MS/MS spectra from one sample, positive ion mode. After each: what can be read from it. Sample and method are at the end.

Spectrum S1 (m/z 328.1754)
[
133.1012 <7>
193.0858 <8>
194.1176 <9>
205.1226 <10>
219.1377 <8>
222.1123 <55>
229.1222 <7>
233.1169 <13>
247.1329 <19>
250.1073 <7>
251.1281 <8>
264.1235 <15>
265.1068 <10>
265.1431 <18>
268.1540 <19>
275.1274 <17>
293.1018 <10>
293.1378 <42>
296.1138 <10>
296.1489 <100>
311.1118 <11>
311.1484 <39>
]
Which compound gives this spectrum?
C16H26NO6+; most likely C16H25NO6 as [M+H]+. No structure assigned. RT 5.5 min.

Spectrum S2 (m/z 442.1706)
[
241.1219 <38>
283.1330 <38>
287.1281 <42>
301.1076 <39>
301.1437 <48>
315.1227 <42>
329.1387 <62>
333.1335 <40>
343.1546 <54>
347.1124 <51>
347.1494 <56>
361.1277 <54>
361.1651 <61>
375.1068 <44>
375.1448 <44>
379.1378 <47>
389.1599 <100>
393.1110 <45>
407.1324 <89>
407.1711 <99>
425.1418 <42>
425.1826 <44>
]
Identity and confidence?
C20H28NO10+; most likely C20H24O10 as [M+NH4]+. No structure assigned. RT 5.4 min.

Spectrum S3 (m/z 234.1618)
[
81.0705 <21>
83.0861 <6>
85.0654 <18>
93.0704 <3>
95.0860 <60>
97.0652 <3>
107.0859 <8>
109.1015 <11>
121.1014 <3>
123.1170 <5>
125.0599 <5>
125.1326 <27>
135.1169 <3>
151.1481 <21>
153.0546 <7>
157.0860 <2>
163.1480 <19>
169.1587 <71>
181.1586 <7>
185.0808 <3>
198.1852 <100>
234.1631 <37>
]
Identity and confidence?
Mass differences fit HCl to 198.1852. By mass alone: 125.1326 C9H17+, 123.1170 C9H15+, 109.1015 C8H13+, 107.0859 C8H11+, 95.0860 C7H11+, 85.0654 C5H9O+, 83.0861 C6H11+, 81.0705 C6H9+. RT 5.3 min.

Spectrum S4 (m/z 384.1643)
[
215.1067 <28> [C14H15O2+]
229.1219 <31>
243.1017 <33> [C15H15O3+]
257.1174 <30> [C16H17O3+]
261.1125 <31> [C15H17O4+]
271.0969 <26> [C16H15O4+]
271.1332 <26> [C17H19O3+]
275.1280 <33> [C16H19O4+]
285.1126 <27> [C17H17O4+]
285.1488 <34>
289.1074 <48> [C16H17O5+]
303.1229 <58> [C17H19O5+]
303.1591 <54>
317.1020 <30>
321.1333 <61> [C17H21O6+]
331.1171 <43>
331.1545 <59>
335.1126 <34> [C17H19O7+]
349.1276 <100>
349.1653 <90>
367.1386 <82>
367.1764 <46>
]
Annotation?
C18H26NO8+; most likely C18H22O8 as [M+NH4]+. No structure assigned. RT 5.4 min.

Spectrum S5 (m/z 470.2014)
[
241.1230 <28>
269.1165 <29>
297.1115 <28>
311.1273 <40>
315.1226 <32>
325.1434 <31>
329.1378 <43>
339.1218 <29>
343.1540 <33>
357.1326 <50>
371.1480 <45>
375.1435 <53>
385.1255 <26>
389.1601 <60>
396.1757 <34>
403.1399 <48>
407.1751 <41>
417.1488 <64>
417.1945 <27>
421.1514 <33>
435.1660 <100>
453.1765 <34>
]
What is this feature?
C22H32NO10+; most likely C22H28O10 as [M+NH4]+. No structure assigned. RT 5.5 min.

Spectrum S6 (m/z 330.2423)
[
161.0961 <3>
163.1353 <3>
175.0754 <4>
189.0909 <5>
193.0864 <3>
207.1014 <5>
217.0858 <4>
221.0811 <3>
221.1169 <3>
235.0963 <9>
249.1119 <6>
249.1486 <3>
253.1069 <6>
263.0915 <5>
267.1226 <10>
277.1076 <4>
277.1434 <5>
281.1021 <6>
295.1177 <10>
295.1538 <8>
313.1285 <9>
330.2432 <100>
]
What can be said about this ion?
Unassigned. RT 5.5 min.

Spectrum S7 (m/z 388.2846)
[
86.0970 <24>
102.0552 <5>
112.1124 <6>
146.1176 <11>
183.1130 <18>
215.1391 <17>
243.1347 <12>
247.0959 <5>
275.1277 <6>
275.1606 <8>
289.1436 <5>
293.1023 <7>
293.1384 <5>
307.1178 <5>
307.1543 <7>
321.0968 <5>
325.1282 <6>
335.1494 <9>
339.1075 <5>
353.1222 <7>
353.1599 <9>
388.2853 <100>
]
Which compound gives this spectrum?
By mass alone: 112.1124 C7H14N+, 102.0552 C4H8NO2+, 86.0970 C5H12N+. Often a marker: 86.0970 (leucine or isoleucine immonium); isomers are possible. RT 5.5 min.

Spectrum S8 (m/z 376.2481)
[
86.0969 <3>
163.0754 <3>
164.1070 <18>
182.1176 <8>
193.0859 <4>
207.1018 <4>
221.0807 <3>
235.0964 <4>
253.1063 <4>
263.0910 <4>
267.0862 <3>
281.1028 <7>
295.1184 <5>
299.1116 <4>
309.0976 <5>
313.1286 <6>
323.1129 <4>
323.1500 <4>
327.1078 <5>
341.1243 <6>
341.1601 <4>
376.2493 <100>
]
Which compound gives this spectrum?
C22H34NO4+; most likely C22H33NO4 as [M+H]+. No structure assigned. RT 5.3 min.

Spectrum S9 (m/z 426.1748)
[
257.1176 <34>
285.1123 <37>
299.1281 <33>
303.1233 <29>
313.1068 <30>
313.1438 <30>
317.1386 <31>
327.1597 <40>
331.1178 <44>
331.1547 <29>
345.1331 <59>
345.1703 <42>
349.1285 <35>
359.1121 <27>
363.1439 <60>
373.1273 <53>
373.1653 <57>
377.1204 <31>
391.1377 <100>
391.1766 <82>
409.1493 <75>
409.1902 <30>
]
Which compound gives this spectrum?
C20H28NO9+; most likely C20H24O9 as [M+NH4]+. No structure assigned. RT 5.4 min.

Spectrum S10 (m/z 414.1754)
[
245.1173 <25> [C15H17O3+]
259.0971 <27>
273.1127 <38> [C16H17O4+]
287.1281 <31> [C17H19O4+]
291.1230 <29> [C16H19O5+]
301.1074 <43> [C17H17O5+]
301.1439 <25> [C18H21O4+]
305.1391 <28> [C17H21O5+]
315.1231 <28> [C18H19O5+]
315.1597 <32>
319.1180 <51> [C17H19O6+]
333.1335 <54> [C18H21O6+]
333.1705 <29>
337.1287 <28> [C17H21O7+]
347.1125 <37>
351.1441 <56> [C18H23O7+]
361.1278 <44>
361.1655 <48>
365.1236 <37> [C18H21O8+]
379.1382 <100>
379.1768 <52>
397.1493 <54>
]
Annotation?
C19H28NO9+; most likely C19H24O9 as [M+NH4]+. No structure assigned. RT 5.4 min.

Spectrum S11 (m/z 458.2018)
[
243.1020 <31> [C15H15O3+]
257.1175 <29>
285.1127 <37>
299.1281 <36> [C18H19O4+]
303.1233 <40>
317.1388 <43> [C18H21O5+]
327.1230 <40> [C19H19O5+]
331.1177 <36>
331.1543 <31> [C19H23O5+]
345.1336 <70> [C19H21O6+]
349.1288 <29> [C18H21O7+]
359.1495 <42> [C20H23O6+]
363.1442 <56> [C19H23O7+]
373.1287 <41> [C20H21O7+]
377.1600 <67> [C20H25O7+]
387.1394 <30>
391.1407 <59> [C20H23O8+]
395.1758 <43>
405.1529 <73>
409.1552 <39>
423.1680 <100>
441.1817 <36>
]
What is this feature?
C21H32NO10+; most likely C21H28O10 as [M+NH4]+. No structure assigned. RT 5.5 min.

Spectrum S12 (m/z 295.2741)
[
79.0548 <6> [C6H7+]
81.0704 <49> [C6H9+]
84.0813 <70> [C5H10N+]
95.0860 <17> [C7H11+]
98.0969 <25> [C6H12N+]
119.0858 <4> [C9H11+]
125.1075 <9> [C7H13N2+]
127.1231 <20> [C7H15N2+]
137.1325 <15> [C10H17+]
161.0961 <4> [C11H13O+]
175.0751 <5>
175.1115 <5>
189.0911 <6>
203.1063 <5>
217.0852 <5>
231.1013 <5>
231.1375 <4>
249.1110 <5>
259.1331 <4>
277.1072 <5>
277.1438 <6>
295.2741 <100> [precursor]
]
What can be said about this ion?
Best ion formula, uncertain: C18H35N2O+. RT 5.3 min.

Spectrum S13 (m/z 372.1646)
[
189.0908 <21> [C12H13O2+]
203.1063 <25> [C13H15O2+]
217.0858 <27>
231.1015 <40> [C14H15O3+]
245.1173 <27> [C15H17O3+]
249.1120 <32>
259.0968 <35> [C15H15O4+]
263.1279 <25> [C15H19O4+]
273.1128 <19> [C16H17O4+]
273.1489 <24>
277.1073 <46> [C15H17O5+]
291.1230 <50> [C16H19O5+]
291.1591 <29>
295.1178 <27> [C15H19O6+]
305.1020 <39>
309.1334 <52> [C16H21O6+]
319.1174 <37>
319.1541 <36>
323.1127 <44> [C16H19O7+]
337.1281 <100>
337.1649 <46>
355.1386 <52>
]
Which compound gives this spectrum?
C17H26NO8+; most likely C17H22O8 as [M+NH4]+. No structure assigned. RT 5.5 min.

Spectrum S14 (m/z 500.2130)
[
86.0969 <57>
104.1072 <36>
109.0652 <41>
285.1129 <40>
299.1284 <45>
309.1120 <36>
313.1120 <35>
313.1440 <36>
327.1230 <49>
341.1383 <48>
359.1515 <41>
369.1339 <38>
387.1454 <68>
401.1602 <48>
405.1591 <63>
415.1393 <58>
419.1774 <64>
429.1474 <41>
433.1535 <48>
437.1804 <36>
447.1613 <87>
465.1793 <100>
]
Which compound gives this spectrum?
Composition C23H34NO11+; not identified further. RT 5.4 min.

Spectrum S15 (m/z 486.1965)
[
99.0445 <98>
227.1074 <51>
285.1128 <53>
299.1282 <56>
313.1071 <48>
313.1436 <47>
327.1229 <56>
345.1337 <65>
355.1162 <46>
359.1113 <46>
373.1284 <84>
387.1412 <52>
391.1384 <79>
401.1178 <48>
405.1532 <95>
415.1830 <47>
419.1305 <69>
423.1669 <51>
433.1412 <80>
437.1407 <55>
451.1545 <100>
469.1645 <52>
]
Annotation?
C22H32NO11+; most likely C22H28O11 as [M+NH4]+. No structure assigned. RT 5.3 min.

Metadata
Source given for the study: environmental samples
Instrument: Q Exactive
Preparation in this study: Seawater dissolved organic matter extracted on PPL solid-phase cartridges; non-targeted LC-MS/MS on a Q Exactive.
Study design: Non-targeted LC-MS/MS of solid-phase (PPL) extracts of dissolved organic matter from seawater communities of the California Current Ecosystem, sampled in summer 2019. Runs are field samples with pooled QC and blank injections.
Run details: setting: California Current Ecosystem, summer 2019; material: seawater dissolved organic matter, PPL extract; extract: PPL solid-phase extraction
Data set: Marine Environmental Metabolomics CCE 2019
